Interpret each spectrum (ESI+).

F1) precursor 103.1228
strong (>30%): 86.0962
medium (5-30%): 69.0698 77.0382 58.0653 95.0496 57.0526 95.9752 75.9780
Tentatively Cadaverine, NCCCCCN (C5H14N2, [M+H]+). Likely class: Organonitrogen compounds. This scan alone may not settle the call. Observed at 1037 s. Collision energy 50.
Peak assignments: 58.0653: C3H8N+ | 86.0962: C5H12N+
Chance of each structure for C5H14N2 [M+H]+: Cadaverine, NCCCCCN, p=0.70 | not listed, p=0.30

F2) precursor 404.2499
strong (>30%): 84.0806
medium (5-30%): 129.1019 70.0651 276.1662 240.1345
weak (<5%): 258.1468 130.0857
Tentatively lysylglutamyllysine, NCCCCC(N)C(=O)NC(CCC(=O)O)C(=O)NC(CCCCN)C(=O)O or a related isomer (C17H33N5O6, [M+H]+). Likely class: Polypeptides. Observed at 1037 s. Collision energy 50.
Peak assignments: 70.0651: C4H8N+ | 84.0806: C5H10N+ | 129.1019: C6H13N2O+ | 130.0857: C6H12NO2+ | 240.1345: C11H18N3O3+ | 276.1662: C10H22N5O4+
Chance of each structure for C17H33N5O6 [M+H]+: lysylglutamyllysine, NCCCCC(N)C(=O)NC(CCC(=O)O)C(=O)NC(CCCCN)C(=O)O, p=0.64 | glutamyllysyllysine, NCCCCC(NC(=O)C(CCCCN)NC(=O)C(N)CCC(=O)O)C(=O)O, p=0.04 | not listed, p=0.32

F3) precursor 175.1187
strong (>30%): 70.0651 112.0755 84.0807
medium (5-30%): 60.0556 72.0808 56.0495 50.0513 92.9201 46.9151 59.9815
Likely Arginine, NC(N)=NCCCC(N)C(=O)O (C6H14N4O2, [M+H]+). Likely class: Carboxylic acids and derivatives. The spectrum may be mixed. Observed at 1037 s. Collision energy 50.
Peak assignments: 56.0495: C3H6N+ | 70.0651: C4H8N+ | 72.0808: C4H10N+ | 84.0807: C5H10N+
Chance of each structure for C6H14N4O2 [M+H]+: Arginine, NC(N)=NCCCC(N)C(=O)O, p=0.74 | not listed, p=0.26

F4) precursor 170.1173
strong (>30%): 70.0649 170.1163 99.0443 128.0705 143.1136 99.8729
Likely formula C9H15NO2 ([M+H]+, ion C9H16NO2+). Observed at 1038 s. Collision energy 50.
Peak assignments: 70.0649: C4H8N+ | 99.0443: C5H7O2+ | 128.0705: C6H10NO2+ | 170.1163: C9H16NO2+ precursor
Chance of each structure for C9H15NO2 [M+H]+: 4-(but-3-enylamino)-3-methylbut-2-enoic acid, C=CCCNCC(C)=CC(=O)O, p=0.11 | not listed, p=0.89

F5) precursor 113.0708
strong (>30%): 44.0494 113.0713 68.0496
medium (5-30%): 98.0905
Likely formula C5H8N2O ([M+H]+, ion C5H9N2O+). Observed at 1038 s. Collision energy 50.
Peak assignments: 44.0494: C2H6N+ | 68.0496: C4H6N+ | 113.0713: C5H9N2O+ precursor
Chance of each structure for C5H8N2O [M+H]+: 2,4-dimethyl-1,2-dihydroimidazol-5-one, CC1=NC(C)NC1=O, p=0.21 | 3-imino-1-methylpyrrolidin-2-one, CN1CCC(=N)C1=O, p=0.03 | not listed, p=0.76

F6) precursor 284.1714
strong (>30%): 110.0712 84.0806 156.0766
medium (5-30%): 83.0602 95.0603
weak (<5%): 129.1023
[M+H]+ of C12H21N5O3; probably lysylhistidine, NCCCCC(N)C(=O)NC(Cc1cnc[nH]1)C(=O)O or a near isomer. Likely class: Carboxylic acids and derivatives. Observed at 1039 s. Collision energy 50.
Peak assignments: 83.0602: C4H7N2+ | 84.0806: C5H10N+ | 95.0603: C5H7N2+ | 110.0712: C5H8N3+ | 129.1023: C6H13N2O+ | 156.0766: C6H10N3O2+
Chance of each structure for C12H21N5O3 [M+H]+: lysylhistidine, NCCCCC(N)C(=O)NC(Cc1cnc[nH]1)C(=O)O, p=0.72 | not listed, p=0.28

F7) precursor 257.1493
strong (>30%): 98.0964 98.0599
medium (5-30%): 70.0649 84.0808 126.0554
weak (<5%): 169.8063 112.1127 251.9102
Likely formula C12H20N2O4 ([M+H]+, ion C12H21N2O4+). Likely class: Carboxylic acids and derivatives. Observed at 1039 s. Collision energy 50.
Peak assignments: 70.0649: C4H8N+ | 84.0808: C5H10N+ | 98.0599: C5H8NO+ | 98.0964: C6H12N+ | 112.1127: C7H14N+ | 126.0554: C6H8NO2+
Chance of each structure for C12H20N2O4 [M+H]+: CCC(C)C(NC(=O)CN1CCCC1=O)C(=O)O, p=0.10 | CC(C)CC(NC(=O)C1CCCN1C=O)C(=O)O (in silico), p=0.06 | CCC(C)C(NC(=O)C1CCCN1C=O)C(=O)O (in silico), p=0.05 | CC(C)CC(NC(=O)CN1CCCC1=O)C(=O)O, p=0.03 | not listed, p=0.76

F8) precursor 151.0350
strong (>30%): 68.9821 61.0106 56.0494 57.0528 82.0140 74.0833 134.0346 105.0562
Reads as magnesium adduct ion (MgC5H7N2O2+). This scan alone may not settle the call. The spectrum may be mixed. Observed at 1039 s. Collision energy 50.

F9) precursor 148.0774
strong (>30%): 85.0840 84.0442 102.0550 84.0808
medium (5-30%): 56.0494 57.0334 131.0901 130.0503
By mass alone: 84.0808 C5H10N+, 57.0334 C3H5O+, 56.0494 C3H6N+. Commonly read as 84.0808 (lysine or pipecolate immonium), though other structures fit. The spectrum may be mixed. Observed at 1039 s. Collision energy 50.

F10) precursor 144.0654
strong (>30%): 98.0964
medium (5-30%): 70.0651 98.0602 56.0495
Likely formula C6H9NO3 ([M+H]+, ion C6H10NO3+). Some main peaks are unassigned, so the spectrum may be mixed. The spectrum may be mixed. Observed at 1039 s. Collision energy 50.

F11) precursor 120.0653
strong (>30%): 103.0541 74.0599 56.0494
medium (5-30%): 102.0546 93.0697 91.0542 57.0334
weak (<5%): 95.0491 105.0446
The ion is C4H10NO3+. Likely class: Carboxylic acids and derivatives. Observed at 1040 s. Collision energy 50.
Peak assignments: 56.0494: C3H6N+ | 57.0334: C3H5O+ | 74.0599: C3H8NO+ | 102.0546: C4H8NO2+

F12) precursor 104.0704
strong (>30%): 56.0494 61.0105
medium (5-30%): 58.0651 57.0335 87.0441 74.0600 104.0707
Likely formula C4H9NO2 ([M+H]+, ion C4H10NO2+). Observed at 1040 s. Collision energy 50.
Peak assignments: 56.0494: C3H6N+ | 57.0335: C3H5O+ | 58.0651: C3H8N+ | 74.0600: C3H8NO+ | 87.0441: C4H7O2+ | 104.0707: C4H10NO2+ precursor
Chance of each structure for C4H9NO2 [M+H]+: (3-aminooxetan-3-yl)methanol, NC1(CO)COC1, p=0.11 | not listed, p=0.89

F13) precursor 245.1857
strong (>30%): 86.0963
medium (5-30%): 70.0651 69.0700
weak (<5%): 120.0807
Tentatively H-Leu-Ile-OH, CCC(C)C(NC(=O)C(N)CC(C)C)C(=O)O or a related isomer (C12H24N2O3, [M+H]+). Likely class: Carboxylic acids and derivatives. Observed at 1040 s. Collision energy 50.
Peak assignments: 69.0700: C5H9+ | 70.0651: C4H8N+ | 86.0963: C5H12N+ | 120.0807: C8H10N+

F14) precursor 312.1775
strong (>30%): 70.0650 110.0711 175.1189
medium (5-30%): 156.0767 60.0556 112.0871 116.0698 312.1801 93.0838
Tentatively arginylhistidine, N=C(N)NCCCC(N)C(=O)NC(Cc1cnc[nH]1)C(=O)O or a related isomer (C12H21N7O3, [M+H]+). Likely class: Carboxylic acids and derivatives. Observed at 1040 s. Collision energy 50.
Peak assignments: 70.0650: C4H8N+ | 110.0711: C5H8N3+ | 112.0871: C5H10N3+ | 116.0698: C5H10NO2+ | 156.0767: C6H10N3O2+ | 175.1189: C6H15N4O2+ | 312.1801: C12H22N7O3+ precursor
Chance of each structure for C12H21N7O3 [M+H]+: arginylhistidine, N=C(N)NCCCC(N)C(=O)NC(Cc1cnc[nH]1)C(=O)O, p=0.32 | histidylarginine, NC(N)=NCCCC(NC(=O)C(N)Cc1cnc[nH]1)C(=O)O, p=0.05 | not listed, p=0.63

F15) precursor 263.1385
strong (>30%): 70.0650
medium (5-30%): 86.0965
Best ion formula, uncertain: C14H19N2O3+. Observed at 1040 s. Collision energy 50.
Peak assignments: 70.0650: C4H8N+ | 86.0965: C5H12N+

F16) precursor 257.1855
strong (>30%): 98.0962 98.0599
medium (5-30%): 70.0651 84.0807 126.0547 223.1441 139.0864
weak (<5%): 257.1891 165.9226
Best ion formula, uncertain: C13H25N2O3+. The spectrum may be mixed. Observed at 1040 s. Collision energy 50.
Peak assignments: 70.0651: C4H8N+ | 84.0807: C5H10N+ | 98.0599: C5H8NO+ | 98.0962: C6H12N+ | 126.0547: C6H8NO2+ | 139.0864: C7H11N2O+ | 223.1441: C12H19N2O2+

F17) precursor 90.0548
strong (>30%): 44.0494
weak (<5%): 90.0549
Tentatively Alanine, CC(N)C(=O)O (C3H7NO2, [M+H]+). Likely class: Carboxylic acids and derivatives. Observed at 1040 s. Collision energy 50.
Peak assignments: 44.0494: C2H6N+ | 90.0549: C3H8NO2+ precursor
Chance of each structure for C3H7NO2 [M+H]+: Alanine, CC(N)C(=O)O, p=0.51 | Sarcosine, CNCC(=O)O, p=0.13 | not listed, p=0.36

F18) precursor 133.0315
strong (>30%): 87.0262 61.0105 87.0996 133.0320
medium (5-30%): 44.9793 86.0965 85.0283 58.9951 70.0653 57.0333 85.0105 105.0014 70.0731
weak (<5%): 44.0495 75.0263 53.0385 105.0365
Neutral losses: CH2O2 to 87.0262. By mass alone: 85.0283 C4H5O2+, 57.0333 C3H5O+. The spectrum may be mixed. Observed at 1041 s. Collision energy 50.

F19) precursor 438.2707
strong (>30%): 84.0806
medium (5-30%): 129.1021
Likely formula C21H35N5O5 ([M+H]+, ion C21H36N5O5+). Observed at 1041 s. Collision energy 50.
Peak assignments: 84.0806: C5H10N+ | 129.1021: C6H13N2O+
Chance of each structure for C21H35N5O5 [M+H]+: Lysyl-tyrosyl-lysine acetate, NCCCCC(N)C(=O)NC(Cc1ccc(O)cc1)C(=O)NC(CCCCN)C(=O)O, p=0.47 | Lys-Lys-Tyr, NCCCCC(N)C(=O)NC(CCCCN)C(=O)NC(Cc1ccc(O)cc1)C(=O)O, p=0.06 | not listed, p=0.47

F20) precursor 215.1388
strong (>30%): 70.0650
[M+H]+ of C10H18N2O3; probably H-Pro-Val-OH, CC(C)C(NC(=O)C1CCCN1)C(=O)O or a near isomer. Likely class: Carboxylic acids and derivatives. Observed at 1041 s. Collision energy 50.
Peak assignments: 70.0650: C4H8N+
Chance of each structure for C10H18N2O3 [M+H]+: H-Pro-Val-OH, CC(C)C(NC(=O)C1CCCN1)C(=O)O, p=0.77 | not listed, p=0.23

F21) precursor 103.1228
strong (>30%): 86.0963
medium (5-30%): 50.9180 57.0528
Likely formula C5H14N2 ([M+H]+, ion C5H15N2+). Likely class: Organonitrogen compounds. Observed at 1042 s. Collision energy 50.
Peak assignments: 86.0963: C5H12N+
Chance of each structure for C5H14N2 [M+H]+: Dimethylaminopropylamine, CN(C)CCCN, p=0.32 | Cadaverine, NCCCCCN, p=0.07 | N-Isopropylethylenediamine, CC(C)NCCN, p=0.04 | not listed, p=0.57

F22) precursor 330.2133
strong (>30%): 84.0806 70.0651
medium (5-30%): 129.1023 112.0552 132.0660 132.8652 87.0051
Likely formula C14H27N5O4 ([M+H]+, ion C14H28N5O4+). Observed at 1042 s. Collision energy 50.
Peak assignments: 70.0651: C4H8N+ | 84.0806: C5H10N+ | 129.1023: C6H13N2O+ | 132.0660: C5H10NO3+

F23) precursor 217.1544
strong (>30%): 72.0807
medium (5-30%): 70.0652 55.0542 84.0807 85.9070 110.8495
Likely formula C10H20N2O3 ([M+H]+, ion C10H21N2O3+). Observed at 1043 s. Collision energy 50.
Peak assignments: 55.0542: C4H7+ | 70.0652: C4H8N+ | 72.0807: C4H10N+ | 84.0807: C5H10N+
Chance of each structure for C10H20N2O3 [M+H]+: Valylvaline, CC(C)C(N)C(=O)NC(C(=O)O)C(C)C, p=0.13 | not listed, p=0.87

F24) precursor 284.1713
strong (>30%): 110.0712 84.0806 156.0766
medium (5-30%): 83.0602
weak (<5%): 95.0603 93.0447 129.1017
[M+H]+ of C12H21N5O3; probably lysylhistidine, NCCCCC(N)C(=O)NC(Cc1cnc[nH]1)C(=O)O or a near isomer. Likely class: Carboxylic acids and derivatives. Observed at 1043 s. Collision energy 50.
Peak assignments: 83.0602: C4H7N2+ | 84.0806: C5H10N+ | 93.0447: C5H5N2+ | 95.0603: C5H7N2+ | 110.0712: C5H8N3+ | 129.1017: C6H13N2O+ | 156.0766: C6H10N3O2+
Chance of each structure for C12H21N5O3 [M+H]+: lysylhistidine, NCCCCC(N)C(=O)NC(Cc1cnc[nH]1)C(=O)O, p=0.72 | not listed, p=0.28

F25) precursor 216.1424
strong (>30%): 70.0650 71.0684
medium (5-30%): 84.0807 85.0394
Likely formula C10H18N2O3 ([M+H]+, ion C10H19N2O3+). Likely class: Carboxylic acids and derivatives. The selected precursor is its M+1 isotope peak. The spectrum may be mixed. Observed at 1044 s. Collision energy 50.

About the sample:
Instrument: Thermo Orbitrap Exploris 240
Run type: pooled QC
This injection: material: Bacterial cells
Study: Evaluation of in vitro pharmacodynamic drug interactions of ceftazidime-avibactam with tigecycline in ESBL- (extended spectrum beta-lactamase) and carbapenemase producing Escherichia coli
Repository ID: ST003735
